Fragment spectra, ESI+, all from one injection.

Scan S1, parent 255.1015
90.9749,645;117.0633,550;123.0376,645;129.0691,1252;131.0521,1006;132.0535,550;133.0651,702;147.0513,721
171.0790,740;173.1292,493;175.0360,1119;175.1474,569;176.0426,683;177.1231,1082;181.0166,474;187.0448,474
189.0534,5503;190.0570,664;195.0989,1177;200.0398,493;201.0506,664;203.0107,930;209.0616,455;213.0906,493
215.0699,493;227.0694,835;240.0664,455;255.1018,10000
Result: Best ion formula, uncertain: C16H15O3+. RT = 9.8 min

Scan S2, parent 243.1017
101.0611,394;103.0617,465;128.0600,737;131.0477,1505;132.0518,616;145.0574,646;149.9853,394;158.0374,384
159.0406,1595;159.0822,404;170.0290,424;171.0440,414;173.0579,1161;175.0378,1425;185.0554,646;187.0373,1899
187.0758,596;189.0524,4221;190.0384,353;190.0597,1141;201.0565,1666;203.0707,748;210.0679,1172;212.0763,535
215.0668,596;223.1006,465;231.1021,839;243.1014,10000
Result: Ion formula C15H15O3+; adduct and structure open. A better scan would help confirm this. RT = 9.8 min

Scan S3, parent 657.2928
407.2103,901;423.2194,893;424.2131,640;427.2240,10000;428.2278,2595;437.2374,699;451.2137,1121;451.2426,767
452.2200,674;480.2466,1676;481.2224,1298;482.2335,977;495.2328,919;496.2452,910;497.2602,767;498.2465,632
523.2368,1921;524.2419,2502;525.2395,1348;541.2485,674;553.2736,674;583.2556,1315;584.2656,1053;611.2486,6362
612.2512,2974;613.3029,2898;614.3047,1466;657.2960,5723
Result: Mass differences fit CO2 to 613.3029, C2H6O to 611.2486. Formula: undetermined. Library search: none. RT = 9.9 min

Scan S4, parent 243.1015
115.9637,314;116.0548,322;117.0672,355;131.0485,2959 [C9H7O+ (loss of C6H8O2)];133.0613,372;145.0321,364;145.0631,537;155.0839,728
156.9906,347;159.0435,950 [C10H7O2+ (loss of C5H8O)];173.0235,347;173.0581,504 [C11H9O2+ (loss of C4H6O)];175.0201,413;175.0408,686;177.0528,818;184.0852,446
185.0622,587;186.0577,355;187.0439,959;187.1084,322;189.0542,8398 [C11H9O3+ (loss of C4H6)];199.0826,413;200.0452,670;201.0561,1818
203.0767,562;212.0848,430;228.1425,446;243.1012,10000 [precursor]
Result: Ion C15H15O3+, likely [M+H]+ of C15H14O3; structure open. A better scan would help confirm this. Confidence 0.73. RT = 9.9 min.
Structure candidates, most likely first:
Auraptenol, C=C(C)C(O)Cc1c(OC)ccc2ccc(=O)oc12 as [M+H-H2O]+ 0.13
Meranzin, COc1ccc2ccc(=O)oc2c1CC(O)C(C)(C)O as [M+H-2H2O]+ 0.06
Micromarin F, COc1ccc2ccc(=O)oc2c1CC=C(C)CO as [M+H-H2O]+ 0.04
8-(2,3-dihydroxypentyl)-7-methoxychromen-2-one, CCC(O)C(O)Cc1c(OC)ccc2ccc(=O)oc12 as [M+H-2H2O]+ 0.03
none of these 0.74

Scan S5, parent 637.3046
83.0455,241;117.0697,745 [C9H9+];119.0819,291;147.1174,1569;151.0124,405;159.0775,327;163.0121,264;169.0735,250
175.0144,854 [C6H8O4P+];239.0567,268;263.1825,232;322.1978,236;337.0213,4041 [C11H15O8P2+];338.0266,668;393.0866,2100 [C15H23O8P2+];396.0981,282
450.1411,327;469.1231,359;470.1163,418;525.1774,2405 [C25H35O8P2+ (loss of C8H16)];526.1914,741;527.1775,336;581.2435,6270 [C29H43O8P2+ (loss of C4H8)];582.2520,2036 [C29H44O8P2+•]
583.2505,759;634.4859,295;635.4155,400;637.3071,10000 [precursor]
Result: Best ion formula, uncertain: C33H51O8P2+. Confidence 0.58. RT = 9.9 min.
Structure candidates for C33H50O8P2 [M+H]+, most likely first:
CC(C)(C)c1ccc(OP2(=O)OCC3(CO2)COP(=O)(Oc2ccc(C(C)(C)C)cc2C(C)(C)C)OC3)c(C(C)(C)C)c1 0.47
none of these 0.53

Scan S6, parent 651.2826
193.0877,803;199.0426,803;231.1022,864;311.2180,833 [C13H31N2O6+];337.0171,894;415.1920,1257 [C27H28ClN2+];431.2187,1227;443.1859,909
463.2154,864;487.2076,818 [C30H31O6+ (loss of C6H13ClN2O)];499.2164,985 [C24H36ClN2O7+ (loss of C12H8)];501.2207,1076 [C35H32ClN+•];517.2277,1591;518.2200,955;527.2035,1136 [C29H34ClNO6+•];529.2349,985 [C30H38ClO6+ (loss of C6H6N2O)]
573.2493,9653 [C34H38ClN2O4+ (loss of C2H6O3)];573.4497,833;574.1584,864;574.2547,3242;601.2448,1637 [C35H38ClN2O5+ (loss of CH6O2)];633.2668,10000 [C36H42ClN2O6+ (loss of H2O)];634.2808,5591 [C36H43ClN2O6+•];637.3204,894
647.4483,1015;648.4791,1409;649.5071,2030;651.2784,9302 [precursor]
Result: Best ion formula, uncertain: C36H44ClN2O7+. Confidence 0.58. RT = 9.9 min.
Structure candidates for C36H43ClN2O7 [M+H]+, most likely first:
COC(=O)C1(CC(=O)O)CC(=O)N(C)CCC=CC(O)C2CCC2CN2CC3(CCCc4cc(Cl)ccc43)COc3ccc1cc32 0.38
COC(=O)C1(CC(=O)O)C2=CC=C3OCC4(CCCc5cc(Cl)ccc54)CN(C=C2)CC2CCC2C(O)C=CCCN(C)C(=O)C31 0.04
none of these 0.58

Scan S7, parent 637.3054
115.0539,212 [C9H7+];123.0802,134;147.1164,509 [C11H15+];161.1319,369 [C12H17+];163.0137,162;166.0500,281;175.0149,273 [C6H8O4P+];189.1616,157
204.0671,121;239.0432,169;260.9868,128;295.1136,173;331.2216,194;337.0233,2817;338.0240,280;379.2757,121
393.0871,1497 [C15H23O8P2+];394.0878,203;396.2598,273;469.1204,317;525.1793,1902 [C25H35O8P2+ (loss of C8H16)];526.1874,453 [C25H36O8P2+•];581.2457,4238;582.2454,1505 [C29H44O8P2+•]
583.2454,355;584.2516,132;635.4117,175;637.3051,10000 [precursor]
Result: Best ion formula, uncertain: C33H51O8P2+. Confidence 0.58. RT = 9.9 min.
Structure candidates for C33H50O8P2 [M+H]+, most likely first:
CC(C)(C)c1ccc(OP2(=O)OCC3(CO2)COP(=O)(Oc2ccc(C(C)(C)C)cc2C(C)(C)C)OC3)c(C(C)(C)C)c1 0.47
none of these 0.53

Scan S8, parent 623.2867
123.1156,525 [C9H15+];237.2185,525;275.2001,515 [C18H27O2+];389.1592,525 [C22H21N4O3+];447.2045,622 [C30H27N2O2+ (loss of C6H12N2O4)];452.2084,739 [C29H28N2O3+•];460.2217,564 [C27H30N3O4+ (loss of C9H9NO2)];461.1904,622
461.2322,787 [C30H29N4O+ (loss of C6H10O5)];475.2209,894 [C28H31N2O5+ (loss of C8H8N2O)];476.2162,933 [C27H30N3O5+ (loss of C9H9NO)];477.2505,991;489.2300,914 [C33H31NO3+•];515.2606,525 [C30H35N4O4+ (loss of C6H4O2)];519.2323,661 [C29H33N3O6+•];527.0271,525
531.2394,2167 [C33H31N4O3+ (loss of C3H8O3)];550.2639,1234;551.2521,865 [C34H35N2O5+ (loss of C2H4N2O)];559.2513,661 [C31H35N4O6+ (loss of C5H4)];560.2328,612;577.2568,583 [C35H35N3O5+•];605.2809,1011;606.2747,739
621.3422,709;621.4235,981;621.4598,787;623.2854,10000 [precursor]
Result: Best ion formula, uncertain: C36H39N4O6+. A better scan would help confirm this. Confidence 0.80. RT = 9.9 min

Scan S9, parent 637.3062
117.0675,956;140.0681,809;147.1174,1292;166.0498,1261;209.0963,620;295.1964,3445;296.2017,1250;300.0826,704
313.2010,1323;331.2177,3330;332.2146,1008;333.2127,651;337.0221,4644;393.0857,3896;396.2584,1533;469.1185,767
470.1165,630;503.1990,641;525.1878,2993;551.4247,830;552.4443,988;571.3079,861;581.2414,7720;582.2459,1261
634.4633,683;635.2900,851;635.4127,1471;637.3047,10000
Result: Mass differences fit C4H8 to 581.2414, C12H20O10 to 313.2010. Formula: undetermined. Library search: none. RT = 9.9 min

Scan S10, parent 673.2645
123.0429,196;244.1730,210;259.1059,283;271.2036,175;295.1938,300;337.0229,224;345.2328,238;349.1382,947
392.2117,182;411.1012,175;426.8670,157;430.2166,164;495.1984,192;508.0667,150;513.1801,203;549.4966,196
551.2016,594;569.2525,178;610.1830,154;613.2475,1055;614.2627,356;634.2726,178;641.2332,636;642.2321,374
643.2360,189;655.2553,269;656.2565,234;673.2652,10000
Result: Mass differences fit H2O to 655.2553. Formula: undetermined. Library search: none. RT = 9.9 min

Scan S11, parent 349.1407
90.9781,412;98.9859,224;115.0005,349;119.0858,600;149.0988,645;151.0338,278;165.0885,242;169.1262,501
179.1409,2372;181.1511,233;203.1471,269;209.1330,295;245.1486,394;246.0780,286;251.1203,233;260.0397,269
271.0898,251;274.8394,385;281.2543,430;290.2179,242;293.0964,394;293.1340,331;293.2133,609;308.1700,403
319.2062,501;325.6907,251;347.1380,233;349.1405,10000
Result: Ion formula C20H22NaO4+; adduct and structure open. Another ion of the same compound would help confirm this. RT = 10.0 min

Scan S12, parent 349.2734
95.0854,358 [C7H11+];118.0684,157;121.1002,681 [C9H13+];123.0803,1528 [C8H11O+];124.0865,201;133.1023,181;135.0802,515 [C9H11O+];145.1026,225
151.1064,176;161.1345,172;167.1443,211;179.1427,5332 [C12H19O+ (loss of C10H18O2)];184.1192,162;191.0441,230;193.1606,191;213.0569,176
229.0887,162;276.1515,201;281.2353,230;282.2180,167;282.9140,162;289.2534,377;293.2112,1294 [C18H29O3+ (loss of C4H8)];294.1863,206
306.0927,196;325.7081,314;331.2689,588;349.2731,10000 [precursor]
Result: Ion C22H37O3+, likely [M+H]+ of C22H36O3; structure open. A better scan would help confirm this. Confidence 0.78. RT = 10.0 min.
Structure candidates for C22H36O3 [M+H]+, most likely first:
CCCC=Cc1oc(CCCCCCCCCCC(=O)O)c(C)c1C 0.30
none of these 0.70

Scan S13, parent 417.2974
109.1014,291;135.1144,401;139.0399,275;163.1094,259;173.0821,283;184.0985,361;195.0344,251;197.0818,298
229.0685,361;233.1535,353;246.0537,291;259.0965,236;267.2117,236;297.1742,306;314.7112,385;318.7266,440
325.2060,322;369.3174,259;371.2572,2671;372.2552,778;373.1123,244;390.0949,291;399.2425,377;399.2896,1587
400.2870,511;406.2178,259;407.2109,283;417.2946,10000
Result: Best ion formula, uncertain: C24H42NaO4+. A better scan would help confirm this. RT = 10.0 min

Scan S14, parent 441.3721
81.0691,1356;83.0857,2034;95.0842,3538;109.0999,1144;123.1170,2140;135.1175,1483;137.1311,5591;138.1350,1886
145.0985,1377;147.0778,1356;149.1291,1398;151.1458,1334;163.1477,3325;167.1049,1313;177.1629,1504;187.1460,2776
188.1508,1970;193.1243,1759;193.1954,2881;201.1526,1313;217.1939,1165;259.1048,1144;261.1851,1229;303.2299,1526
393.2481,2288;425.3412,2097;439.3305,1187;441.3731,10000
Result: Ion formula C30H49O2+; adduct and structure open. RT = 10.0 min

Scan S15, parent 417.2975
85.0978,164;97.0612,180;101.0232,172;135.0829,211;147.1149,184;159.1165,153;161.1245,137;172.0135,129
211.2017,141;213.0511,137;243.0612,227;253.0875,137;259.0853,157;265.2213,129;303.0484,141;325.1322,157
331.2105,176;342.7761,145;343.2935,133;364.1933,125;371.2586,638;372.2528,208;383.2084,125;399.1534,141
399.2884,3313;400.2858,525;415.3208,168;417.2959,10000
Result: Best ion formula, uncertain: C24H42NaO4+. A better scan would help confirm this. RT = 10.0 min

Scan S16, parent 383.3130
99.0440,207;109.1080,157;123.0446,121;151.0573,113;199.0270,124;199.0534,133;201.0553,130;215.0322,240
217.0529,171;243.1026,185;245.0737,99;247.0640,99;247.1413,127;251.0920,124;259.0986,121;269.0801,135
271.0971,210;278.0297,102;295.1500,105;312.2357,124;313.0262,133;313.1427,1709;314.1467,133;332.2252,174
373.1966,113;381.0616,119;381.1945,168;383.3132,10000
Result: By mass alone: 123.0446 C7H7O2+, 99.0440 C5H7O2+. Formula: undetermined. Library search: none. RT = 10.1 min

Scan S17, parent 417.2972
114.9495,55;119.0877,82;137.1246,80;150.8971,55;190.0298,57;190.8894,54;203.1781,55;206.8686,54
213.0573,126;228.0752,82;229.0838,64;238.1914,82;273.1662,55;304.0998,69;355.3408,82;360.1393,59
362.1805,55;366.7360,54;374.7426,60;397.3078,60;399.2872,2139 [C24H40NaO3+ (loss of H2O)];400.2906,680;400.7455,54;405.2289,62
415.2000,137;415.2862,75;415.3261,69;417.2972,10000 [precursor]
Result: Best ion formula, uncertain: C24H42NaO4+. Confidence 0.57. RT = 10.1 min

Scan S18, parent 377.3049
95.0845,281 [C7H11+];100.0490,135;119.0830,174;121.1030,170;123.0797,934 [C8H11O+];123.1156,191 [C9H15+];135.0795,344 [C9H11O+];137.1004,247
138.0972,128;145.1021,205;149.1335,215;165.1265,278 [C11H17O+];175.0736,142;177.1285,250;179.1413,1355;180.1395,184
215.1848,132;221.1885,201 [C15H25O+ (loss of C9H16O2)];229.0870,149;257.0838,208;275.1996,236 [C18H27O2+ (loss of C6H14O)];289.2491,142;313.1399,299;321.2404,629 [C20H33O3+ (loss of C4H8)]
322.2473,392 [C20H34O3+•];331.2634,392 [C22H35O2+ (loss of C2H6O)];335.2950,146 [C22H39O2+ (loss of C2H2O)];377.3045,10000
Result: Best ion formula, uncertain: C24H41O3+. Confidence 0.88. RT = 10.1 min

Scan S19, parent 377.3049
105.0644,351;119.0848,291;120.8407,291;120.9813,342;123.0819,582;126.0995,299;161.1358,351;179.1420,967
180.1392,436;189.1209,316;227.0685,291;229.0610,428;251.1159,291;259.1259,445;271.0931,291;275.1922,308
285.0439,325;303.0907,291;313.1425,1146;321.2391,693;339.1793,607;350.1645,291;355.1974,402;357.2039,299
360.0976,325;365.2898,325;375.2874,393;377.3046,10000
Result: Best ion formula, uncertain: C24H41O3+. A better scan would help confirm this. RT = 10.1 min

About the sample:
Organism: Citrus sinensis
Acquired on: maXis 4G
Preparation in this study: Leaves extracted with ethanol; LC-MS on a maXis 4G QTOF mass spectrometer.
Method: maXis 4G LC-MS
Extract: ethanol
Material: leaf
Dataset: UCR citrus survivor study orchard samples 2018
